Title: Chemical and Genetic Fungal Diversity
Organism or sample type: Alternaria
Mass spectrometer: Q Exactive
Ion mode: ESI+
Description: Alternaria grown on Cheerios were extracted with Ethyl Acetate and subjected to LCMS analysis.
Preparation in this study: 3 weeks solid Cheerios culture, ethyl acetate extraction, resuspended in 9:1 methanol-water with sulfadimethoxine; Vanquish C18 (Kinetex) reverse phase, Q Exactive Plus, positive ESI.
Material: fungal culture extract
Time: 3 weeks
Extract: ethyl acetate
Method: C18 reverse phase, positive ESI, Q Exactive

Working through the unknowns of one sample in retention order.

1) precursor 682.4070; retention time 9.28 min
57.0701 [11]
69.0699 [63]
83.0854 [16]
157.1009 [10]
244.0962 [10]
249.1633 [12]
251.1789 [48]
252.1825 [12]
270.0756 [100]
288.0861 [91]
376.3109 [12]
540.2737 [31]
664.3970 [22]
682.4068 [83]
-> Precursor loses H2O to 664.3970. Small ions: 157.1009 C12H13+, 83.0854 C6H11+, 69.0699 C5H9+, 57.0701 C4H9+. Candidate ion formulas, none certain: C43H56NO6+ (93% of fragment height). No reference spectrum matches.

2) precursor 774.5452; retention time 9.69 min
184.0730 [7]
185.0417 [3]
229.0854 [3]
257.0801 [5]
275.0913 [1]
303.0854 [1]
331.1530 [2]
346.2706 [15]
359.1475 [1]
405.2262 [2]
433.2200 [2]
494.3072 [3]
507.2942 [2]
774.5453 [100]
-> No formula scored well. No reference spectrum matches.

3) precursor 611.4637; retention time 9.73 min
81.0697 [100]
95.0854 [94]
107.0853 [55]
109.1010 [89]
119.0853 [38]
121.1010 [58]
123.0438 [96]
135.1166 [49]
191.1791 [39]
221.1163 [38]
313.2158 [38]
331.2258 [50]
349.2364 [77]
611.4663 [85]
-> Tentative composition C39H63O5+. Another ion of the same compound would help confirm this. Confidence 0.85.
Annotated peaks: 611.4663 = C39H63O5+ precursor; 349.2364 = C21H33O4+; 331.2258 = C21H31O3+; 313.2158 = C21H29O2+; 221.1163 = C13H17O3+; 191.1791 = C14H23+; 135.1166 = C10H15+; 123.0438 = C7H7O2+; 119.0853 = C9H11+; 109.1010 = C8H13+; 107.0853 = C8H11+; 95.0854 = C7H11+; 81.0697 = C6H9+

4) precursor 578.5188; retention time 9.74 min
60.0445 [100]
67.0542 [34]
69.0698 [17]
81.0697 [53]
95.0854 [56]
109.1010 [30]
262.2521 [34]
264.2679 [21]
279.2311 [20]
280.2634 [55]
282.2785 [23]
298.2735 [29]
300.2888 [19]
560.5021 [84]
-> Small ions: 109.1010 C8H13+, 95.0854 C7H11+, 81.0697 C6H9+, 69.0698 C5H9+, 67.0542 C5H7+, 60.0445 C2H6NO+. No formula scored well. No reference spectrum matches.

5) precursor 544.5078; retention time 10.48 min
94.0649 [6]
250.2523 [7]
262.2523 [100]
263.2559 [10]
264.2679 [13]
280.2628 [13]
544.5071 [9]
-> Tentatively the lipid Cer 36:3;O2 (C36H67NO3, [M+H-H2O]+). Confidence 0.59.
Annotated peaks: 544.5071 = C36H66NO2+ precursor; 280.2628 = C18H34NO+; 264.2679 = C18H34N+; 262.2523 = C18H32N+; 250.2523 = C17H32N+; 94.0649 = C6H8N+

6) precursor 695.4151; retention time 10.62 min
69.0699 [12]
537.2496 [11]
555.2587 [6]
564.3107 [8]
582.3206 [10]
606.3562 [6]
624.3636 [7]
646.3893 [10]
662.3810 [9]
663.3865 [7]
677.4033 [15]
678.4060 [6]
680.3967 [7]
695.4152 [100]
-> Precursor loses H2O to 677.4033. Small ions: 69.0699 C5H9+. Candidate ion formulas, none certain: C42H55N4O5+ (76% of fragment height). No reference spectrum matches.

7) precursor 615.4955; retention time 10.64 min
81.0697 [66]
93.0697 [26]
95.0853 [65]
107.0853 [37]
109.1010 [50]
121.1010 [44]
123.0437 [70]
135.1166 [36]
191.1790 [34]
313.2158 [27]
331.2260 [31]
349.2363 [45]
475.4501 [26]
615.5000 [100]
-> Tentative composition C39H67O5+. This scan alone may not settle the call. Confidence 0.79.
Annotated peaks: 615.5000 = C39H67O5+ precursor; 475.4501 = C32H59O2+; 349.2363 = C21H33O4+; 331.2260 = C21H31O3+; 313.2158 = C21H29O2+; 191.1790 = C14H23+; 135.1166 = C10H15+; 123.0437 = C7H7O2+; 109.1010 = C8H13+; 107.0853 = C8H11+; 95.0853 = C7H11+; 93.0697 = C7H9+; 81.0697 = C6H9+

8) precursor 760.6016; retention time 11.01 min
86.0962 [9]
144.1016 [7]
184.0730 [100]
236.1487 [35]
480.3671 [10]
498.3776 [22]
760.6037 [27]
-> Small ions: 144.1016 C7H14NO2+, 86.0962 C5H12N+. No formula scored well. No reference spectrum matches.

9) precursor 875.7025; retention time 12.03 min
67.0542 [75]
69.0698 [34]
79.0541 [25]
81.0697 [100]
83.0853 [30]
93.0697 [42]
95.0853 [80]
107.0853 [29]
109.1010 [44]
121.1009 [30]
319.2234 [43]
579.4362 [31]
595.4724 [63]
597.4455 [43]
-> Small ions: 109.1010 C8H13+, 107.0853 C8H11+, 95.0853 C7H11+, 93.0697 C7H9+, 83.0853 C6H11+, 81.0697 C6H9+, 79.0541 C6H7+, 69.0698 C5H9+, 67.0542 C5H7+. No formula scored well. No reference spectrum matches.

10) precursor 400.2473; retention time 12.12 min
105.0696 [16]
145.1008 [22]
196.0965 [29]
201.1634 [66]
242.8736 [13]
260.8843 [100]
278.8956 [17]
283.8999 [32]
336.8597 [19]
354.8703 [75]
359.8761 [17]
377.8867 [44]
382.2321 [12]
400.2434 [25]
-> Ion C24H34NO4+, likely [M+H]+ of C24H33NO4; structure open. Some main peaks are unassigned, so the spectrum may be mixed.
